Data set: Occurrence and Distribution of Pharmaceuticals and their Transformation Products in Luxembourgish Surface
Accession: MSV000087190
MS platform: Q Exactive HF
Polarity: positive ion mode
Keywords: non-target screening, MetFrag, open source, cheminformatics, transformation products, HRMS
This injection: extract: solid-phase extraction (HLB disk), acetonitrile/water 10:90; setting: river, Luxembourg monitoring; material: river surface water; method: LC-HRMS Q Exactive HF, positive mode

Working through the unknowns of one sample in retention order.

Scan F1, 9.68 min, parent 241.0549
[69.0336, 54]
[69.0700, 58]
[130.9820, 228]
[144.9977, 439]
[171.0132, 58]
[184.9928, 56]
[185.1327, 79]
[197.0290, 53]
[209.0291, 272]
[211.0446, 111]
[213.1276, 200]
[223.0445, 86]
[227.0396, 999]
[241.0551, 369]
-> Neutral losses: CH2O to 211.0446, CH4O to 209.0291. Fragments with one fitting formula: 69.0700 C5H9+. No formula scored well. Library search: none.

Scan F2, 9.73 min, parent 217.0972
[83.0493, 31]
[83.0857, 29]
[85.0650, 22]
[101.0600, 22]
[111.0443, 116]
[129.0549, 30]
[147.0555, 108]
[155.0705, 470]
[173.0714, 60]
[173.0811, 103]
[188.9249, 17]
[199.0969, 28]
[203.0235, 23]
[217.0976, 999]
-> Fragments with one fitting formula: 83.0857 C6H11+. No formula scored well. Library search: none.

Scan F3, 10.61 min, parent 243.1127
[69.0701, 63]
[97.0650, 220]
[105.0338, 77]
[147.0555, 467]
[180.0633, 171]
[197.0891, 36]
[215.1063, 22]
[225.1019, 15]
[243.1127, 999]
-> Ion C14H15N2O2+, likely [M+H]+ of C14H14N2O2; structure open.
Fragment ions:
69.0701 C5H9+
97.0650 C6H9O+
105.0338 C7H5O+
147.0555 C8H7N2O+ (C6H8O lost)
243.1127 C14H15N2O2+ precursor

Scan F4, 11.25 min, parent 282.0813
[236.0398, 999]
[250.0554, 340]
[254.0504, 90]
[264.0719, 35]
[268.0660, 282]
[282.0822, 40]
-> Neutral losses: CH4O to 250.0554, C2H6O to 236.0398. No formula scored well. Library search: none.

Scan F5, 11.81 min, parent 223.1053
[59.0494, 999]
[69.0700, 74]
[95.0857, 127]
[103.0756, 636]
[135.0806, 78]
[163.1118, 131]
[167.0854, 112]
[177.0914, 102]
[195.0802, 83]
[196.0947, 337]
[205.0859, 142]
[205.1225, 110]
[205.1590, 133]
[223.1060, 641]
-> Neutral losses: HCN to 196.0947. Fragments with one fitting formula: 103.0756 C5H11O2+, 95.0857 C7H11+, 69.0700 C5H9+, 59.0494 C3H7O+. No formula scored well. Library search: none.

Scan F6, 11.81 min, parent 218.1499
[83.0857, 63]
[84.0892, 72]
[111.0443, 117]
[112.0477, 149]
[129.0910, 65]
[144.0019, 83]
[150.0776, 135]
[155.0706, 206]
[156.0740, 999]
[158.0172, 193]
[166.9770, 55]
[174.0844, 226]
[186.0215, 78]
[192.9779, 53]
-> Fragments with one fitting formula: 83.0857 C6H11+. No formula scored well. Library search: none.

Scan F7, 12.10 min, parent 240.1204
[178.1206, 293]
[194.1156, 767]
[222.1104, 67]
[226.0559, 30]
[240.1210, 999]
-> Ion C10H19NNaO4+, likely [M+Na]+ of C10H19NO4; structure open.
Fragment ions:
178.1206 C9H17NNaO+ (CH2O3 lost)
194.1156 C9H17NNaO2+ (CH2O2 lost)
222.1104 C10H17NNaO3+ (H2O lost)
240.1210 C10H19NNaO4+ precursor

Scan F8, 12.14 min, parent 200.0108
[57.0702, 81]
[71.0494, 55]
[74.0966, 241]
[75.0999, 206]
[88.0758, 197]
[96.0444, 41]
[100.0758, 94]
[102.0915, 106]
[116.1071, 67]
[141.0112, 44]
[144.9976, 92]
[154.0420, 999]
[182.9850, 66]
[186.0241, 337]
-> No formula scored well. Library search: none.

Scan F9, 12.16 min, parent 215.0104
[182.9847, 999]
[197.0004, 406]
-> Ion C9H8ClO4+, likely [M+H]+ of C9H7ClO4; structure open.
Ranked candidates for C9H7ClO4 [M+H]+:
2-chloro-6-methoxycarbonylbenzoic acid, COC(=O)c1cccc(Cl)c1C(=O)O: 0.26
3-chloro-5-methoxycarbonylbenzoic acid, COC(=O)c1cc(Cl)cc(C(=O)O)c1: 0.06
2-chloro-5-methoxycarbonylbenzoic acid, COC(=O)c1ccc(Cl)c(C(=O)O)c1: 0.06
3-chloro-2-methoxycarbonylbenzoic acid, COC(=O)c1c(Cl)cccc1C(=O)O (in silico): 0.03
not listed: 0.59
Fragment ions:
182.9847 C8H4ClO3+ (CH4O lost)
197.0004 C9H6ClO3+ (H2O lost)

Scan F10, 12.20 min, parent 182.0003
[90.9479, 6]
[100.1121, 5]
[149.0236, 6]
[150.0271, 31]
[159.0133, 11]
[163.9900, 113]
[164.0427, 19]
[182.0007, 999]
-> Ion formula probably C8H5ClNO2+.
Ranked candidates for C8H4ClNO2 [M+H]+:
2-chloro-5-cyanobenzoic acid, N#Cc1ccc(Cl)c(C(=O)O)c1: 0.20
not listed: 0.80

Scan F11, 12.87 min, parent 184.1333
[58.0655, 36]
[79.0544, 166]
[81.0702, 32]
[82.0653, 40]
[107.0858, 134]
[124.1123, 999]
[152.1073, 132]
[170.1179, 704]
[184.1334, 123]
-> Ion C10H18NO2+, likely [M+H]+ of C10H17NO2; structure open.
Ranked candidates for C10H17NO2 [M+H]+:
methyl 8-cyanooctanoate, COC(=O)CCCCCCCC#N: 0.34
not listed: 0.66
Fragment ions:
79.0544 C6H7+
82.0653 C5H8N+
107.0858 C8H11+ (C2H7NO2 lost)
124.1123 C8H14N+ (C2H4O2 lost)
152.1073 C9H14NO+ (CH4O lost)
170.1179 C9H16NO2+ (CH2 lost)
184.1334 C10H18NO2+ precursor

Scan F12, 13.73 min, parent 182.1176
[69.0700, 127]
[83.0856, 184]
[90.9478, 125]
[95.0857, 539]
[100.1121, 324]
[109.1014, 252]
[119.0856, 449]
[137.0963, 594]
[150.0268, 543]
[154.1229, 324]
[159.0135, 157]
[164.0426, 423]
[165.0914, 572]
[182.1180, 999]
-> Ion C10H16NO2+, likely [M+H]+ of C10H15NO2; structure open.
Fragment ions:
69.0700 C5H9+
83.0856 C6H11+ (C4H5NO2 lost)
95.0857 C7H11+ (C3H5NO2 lost)
100.1121 C6H14N+ (C4H2O2 lost)
109.1014 C8H13+ (C2H3NO2 lost)
119.0856 C9H11+ (CH5NO2 lost)
137.0963 C9H13O+ (CH3NO lost)
154.1229 C9H16NO+ (CO lost)
165.0914 C10H13O2+ (NH3 lost)
182.1180 C10H16NO2+ precursor

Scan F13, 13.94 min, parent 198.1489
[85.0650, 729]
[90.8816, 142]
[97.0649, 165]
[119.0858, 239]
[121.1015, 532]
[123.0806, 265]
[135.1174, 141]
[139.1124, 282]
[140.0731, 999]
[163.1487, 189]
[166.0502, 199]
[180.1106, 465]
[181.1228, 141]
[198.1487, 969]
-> Ion formula C11H20NO2+; adduct and structure open.
Fragment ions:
85.0650 C5H9O+
97.0649 C6H9O+
119.0858 C9H11+ (C2H9NO2 lost)
121.1015 C9H13+ (C2H7NO2 lost)
123.0806 C8H11O+ (C3H9NO lost)
135.1174 C10H15+ (CH5NO2 lost)
139.1124 C9H15O+ (C2H5NO lost)
181.1228 C11H17O2+ (NH3 lost)
198.1487 C11H20NO2+ precursor

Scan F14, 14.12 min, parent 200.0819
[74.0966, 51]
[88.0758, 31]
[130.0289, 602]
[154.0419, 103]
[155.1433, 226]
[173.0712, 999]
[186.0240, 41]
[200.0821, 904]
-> Ion formula probably C11H10N3O+.
Fragment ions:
173.0712 C10H9N2O+ (HCN lost)
200.0821 C11H10N3O+ precursor

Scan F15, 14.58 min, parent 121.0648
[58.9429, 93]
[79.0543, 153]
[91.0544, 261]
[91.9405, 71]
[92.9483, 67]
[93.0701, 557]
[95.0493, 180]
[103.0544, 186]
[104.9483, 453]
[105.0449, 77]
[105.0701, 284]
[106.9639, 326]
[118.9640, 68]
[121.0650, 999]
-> Ion formula C8H9O+; adduct and structure open.

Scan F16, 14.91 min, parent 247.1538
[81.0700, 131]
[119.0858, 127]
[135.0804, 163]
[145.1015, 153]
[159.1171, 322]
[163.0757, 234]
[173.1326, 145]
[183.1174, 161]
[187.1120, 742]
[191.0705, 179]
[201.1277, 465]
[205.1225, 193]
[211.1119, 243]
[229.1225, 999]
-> Fragments with one fitting formula: 145.1015 C11H13+, 81.0700 C6H9+. No formula scored well. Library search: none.

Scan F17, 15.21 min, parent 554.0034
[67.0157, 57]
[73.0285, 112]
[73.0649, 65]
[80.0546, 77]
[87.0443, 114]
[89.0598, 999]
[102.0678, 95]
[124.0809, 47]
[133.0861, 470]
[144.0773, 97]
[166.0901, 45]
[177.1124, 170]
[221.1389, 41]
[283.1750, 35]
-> Fragments with one fitting formula: 89.0598 C4H9O2+, 87.0443 C4H7O2+, 73.0285 C3H5O2+. No formula scored well. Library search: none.

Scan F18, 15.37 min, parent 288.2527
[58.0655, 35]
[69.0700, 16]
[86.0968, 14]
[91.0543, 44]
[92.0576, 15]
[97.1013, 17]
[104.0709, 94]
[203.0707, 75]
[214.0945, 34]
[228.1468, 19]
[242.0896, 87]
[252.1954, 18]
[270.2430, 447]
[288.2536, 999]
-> Ion C16H34NO3+, likely [M+H]+ of C16H33NO3; structure open.
Ranked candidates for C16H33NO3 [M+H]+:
carboxymethyl-(2-hydroxydodecyl)-dimethylazanium, CCCCCCCCCCC(O)C[N+](C)(C)CC(=O)[O-]: 0.29
not listed: 0.71
Fragment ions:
58.0655 C3H8N+
91.0543 C7H7+
104.0709 C4H10NO2+
270.2430 C16H32NO2+ (H2O lost)
288.2536 C16H34NO3+ precursor

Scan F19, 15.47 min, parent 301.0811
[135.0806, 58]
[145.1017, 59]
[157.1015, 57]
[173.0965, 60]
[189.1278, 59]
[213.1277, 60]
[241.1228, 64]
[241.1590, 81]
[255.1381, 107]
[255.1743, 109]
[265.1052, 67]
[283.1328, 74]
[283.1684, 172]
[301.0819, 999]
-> Neutral losses: HCl to 265.1052. No formula scored well. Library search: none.

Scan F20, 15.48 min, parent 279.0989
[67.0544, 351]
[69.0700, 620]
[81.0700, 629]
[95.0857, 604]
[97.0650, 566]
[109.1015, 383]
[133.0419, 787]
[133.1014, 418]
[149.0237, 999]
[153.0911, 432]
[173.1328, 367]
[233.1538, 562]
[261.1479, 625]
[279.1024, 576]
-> Neutral losses: C6H10O4 to 133.0419. Fragments with one fitting formula: 133.1014 C10H13+, 109.1015 C8H13+, 97.0650 C6H9O+, 95.0857 C7H11+, 81.0700 C6H9+, 69.0700 C5H9+, 67.0544 C5H7+. Formula candidates: C11H20O6P+ 0.21. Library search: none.

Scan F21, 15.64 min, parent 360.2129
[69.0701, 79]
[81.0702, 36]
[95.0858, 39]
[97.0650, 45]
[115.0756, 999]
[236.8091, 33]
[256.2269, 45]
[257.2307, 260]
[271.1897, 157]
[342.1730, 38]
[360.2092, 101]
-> Ion formula probably C16H30N3O6+. This spectrum alone may not be enough to confirm it.
Fragment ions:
69.0701 C5H9+
97.0650 C6H9O+
115.0756 C6H11O2+
256.2269 C15H30NO2+

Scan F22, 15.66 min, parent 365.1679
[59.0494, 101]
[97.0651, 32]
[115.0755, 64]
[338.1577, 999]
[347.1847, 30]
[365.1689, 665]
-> Neutral losses: HCN to 338.1577. Fragments with one fitting formula: 59.0494 C3H7O+. No formula scored well. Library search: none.

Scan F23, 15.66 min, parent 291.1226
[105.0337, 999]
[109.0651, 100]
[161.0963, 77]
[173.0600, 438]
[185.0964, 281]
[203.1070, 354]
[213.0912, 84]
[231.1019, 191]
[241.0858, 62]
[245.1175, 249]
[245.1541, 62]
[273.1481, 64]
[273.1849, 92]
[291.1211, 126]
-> Ion C16H19O5+, likely [M+H]+ of C16H18O5; structure open.
Fragment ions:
105.0337 C7H5O+
109.0651 C7H9O+
161.0963 C11H13O+
173.0600 C11H9O2+
185.0964 C13H13O+
203.1070 C13H15O2+ (C3H4O3 lost)
213.0912 C14H13O2+ (C2H6O3 lost)
231.1019 C14H15O3+ (C2H4O2 lost)
241.0858 C15H13O3+ (CH6O2 lost)
245.1175 C15H17O3+ (CH2O2 lost)
291.1211 C16H19O5+ precursor

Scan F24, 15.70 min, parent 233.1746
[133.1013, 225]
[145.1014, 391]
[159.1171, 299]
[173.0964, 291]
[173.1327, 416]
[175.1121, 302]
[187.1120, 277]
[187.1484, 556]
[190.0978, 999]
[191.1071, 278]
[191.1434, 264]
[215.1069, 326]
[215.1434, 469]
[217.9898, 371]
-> Ion formula probably C12H25O4+. This spectrum alone may not be enough to confirm it.

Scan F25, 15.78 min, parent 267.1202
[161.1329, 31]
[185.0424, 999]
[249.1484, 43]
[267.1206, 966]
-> Ion formula probably C12H20NaO5+. This spectrum alone may not be enough to confirm it.
Fragment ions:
185.0424 C6H10NaO5+ (C6H10 lost)
267.1206 C12H20NaO5+ precursor

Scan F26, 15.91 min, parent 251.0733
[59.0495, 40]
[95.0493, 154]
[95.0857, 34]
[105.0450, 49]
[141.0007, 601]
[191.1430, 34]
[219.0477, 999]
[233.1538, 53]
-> Ion formula probably C13H15O3S+.
Fragment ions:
95.0493 C6H7O+
141.0007 C6H5O2S+
219.0477 C12H11O2S+ (CH4O lost)

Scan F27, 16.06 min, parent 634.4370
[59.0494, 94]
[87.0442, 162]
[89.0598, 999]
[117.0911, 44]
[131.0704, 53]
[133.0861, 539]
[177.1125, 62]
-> Ion formula probably C29H64NO13+. Likely class: Organooxygen compounds.
Ranked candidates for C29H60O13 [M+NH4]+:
CCCCCOCCOCCOCCOCCOCCOCCOCCOCCOCCOCCOCCOCCO: 0.27
CCC(C)COCCOCCOCCOCCOCCOCCOCCOCCOCCOCCOCCOCCO: 0.05
not listed: 0.68
Fragment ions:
59.0494 C3H7O+
87.0442 C4H7O2+
89.0598 C4H9O2+
117.0911 C6H13O2+
131.0704 C6H11O3+
133.0861 C6H13O3+
177.1125 C8H17O4+

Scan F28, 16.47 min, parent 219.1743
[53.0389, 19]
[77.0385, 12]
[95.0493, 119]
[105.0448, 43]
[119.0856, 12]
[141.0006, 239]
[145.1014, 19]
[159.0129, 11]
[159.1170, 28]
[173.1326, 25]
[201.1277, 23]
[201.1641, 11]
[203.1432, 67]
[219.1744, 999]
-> Ion formula C15H23O+; adduct and structure open.

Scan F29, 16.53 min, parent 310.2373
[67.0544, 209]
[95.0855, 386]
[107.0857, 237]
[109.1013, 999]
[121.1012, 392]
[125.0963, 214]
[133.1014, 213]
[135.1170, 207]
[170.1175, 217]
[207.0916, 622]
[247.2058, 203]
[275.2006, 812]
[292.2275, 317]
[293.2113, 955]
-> Ion formula C18H32NO3+; adduct and structure open. A better scan would help confirm this.
Fragment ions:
67.0544 C5H7+
95.0855 C7H11+
107.0857 C8H11+
109.1013 C8H13+
121.1012 C9H13+
125.0963 C8H13O+
133.1014 C10H13+
135.1170 C10H15+
170.1175 C9H16NO2+
247.2058 C17H27O+ (CH5NO2 lost)
275.2006 C18H27O2+ (H2O + NH3 lost)
292.2275 C18H30NO2+ (H2O lost)
293.2113 C18H29O3+ (NH3 lost)
